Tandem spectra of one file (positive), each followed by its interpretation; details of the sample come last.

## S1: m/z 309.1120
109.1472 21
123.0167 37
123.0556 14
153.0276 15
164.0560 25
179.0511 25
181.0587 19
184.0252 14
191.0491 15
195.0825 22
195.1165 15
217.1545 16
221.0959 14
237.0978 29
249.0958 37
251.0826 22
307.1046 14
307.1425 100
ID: No confident formula. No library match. Elutes at 9.6 min.

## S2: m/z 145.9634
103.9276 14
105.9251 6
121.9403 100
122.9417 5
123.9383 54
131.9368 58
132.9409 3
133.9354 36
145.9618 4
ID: Likely inorganic or metal-containing ion. Elutes at 10.2 min.

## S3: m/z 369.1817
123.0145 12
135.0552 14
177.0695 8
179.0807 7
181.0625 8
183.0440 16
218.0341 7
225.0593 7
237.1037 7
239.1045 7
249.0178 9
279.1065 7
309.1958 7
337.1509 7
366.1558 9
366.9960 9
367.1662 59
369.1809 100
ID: Best ion formula, uncertain: C21H25N2O4+. Elutes at 10.3 min.

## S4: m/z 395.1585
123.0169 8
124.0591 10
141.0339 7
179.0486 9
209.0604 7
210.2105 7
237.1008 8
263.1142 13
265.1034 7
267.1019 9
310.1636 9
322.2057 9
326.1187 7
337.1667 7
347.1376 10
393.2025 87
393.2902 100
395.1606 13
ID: Mass differences fit C5H8O4 to 263.1142. No confident formula. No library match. Elutes at 10.3 min.

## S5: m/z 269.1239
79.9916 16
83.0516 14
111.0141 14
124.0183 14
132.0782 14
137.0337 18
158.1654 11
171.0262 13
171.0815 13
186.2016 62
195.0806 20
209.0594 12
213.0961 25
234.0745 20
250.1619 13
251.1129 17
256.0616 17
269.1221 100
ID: Mass differences fit H2O to 251.1129. No confident formula. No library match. Elutes at 10.3 min.

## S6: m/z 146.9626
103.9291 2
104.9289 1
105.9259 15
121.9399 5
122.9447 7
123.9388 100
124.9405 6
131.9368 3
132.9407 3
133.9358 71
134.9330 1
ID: Likely inorganic or metal-containing ion. Elutes at 10.4 min.

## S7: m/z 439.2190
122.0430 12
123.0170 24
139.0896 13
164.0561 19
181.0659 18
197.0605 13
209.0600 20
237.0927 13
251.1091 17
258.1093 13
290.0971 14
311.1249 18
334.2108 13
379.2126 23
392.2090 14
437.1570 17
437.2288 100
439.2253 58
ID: No confident formula. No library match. Elutes at 10.5 min.

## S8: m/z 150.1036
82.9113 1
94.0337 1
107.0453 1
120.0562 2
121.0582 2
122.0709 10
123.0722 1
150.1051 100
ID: Mass differences fit C2H4 to 122.0709. Ranked ion formulas (unconfirmed): C8H12N3+, score 0.19. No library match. Elutes at 10.5 min.

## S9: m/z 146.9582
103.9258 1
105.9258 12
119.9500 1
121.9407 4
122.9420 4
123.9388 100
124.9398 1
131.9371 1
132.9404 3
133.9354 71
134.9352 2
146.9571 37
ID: Likely inorganic or metal-containing ion. Elutes at 10.5 min.

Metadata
Instrument: maXis
Run type: blank
Title: 20200205 FecalKit LCMS Evaluation
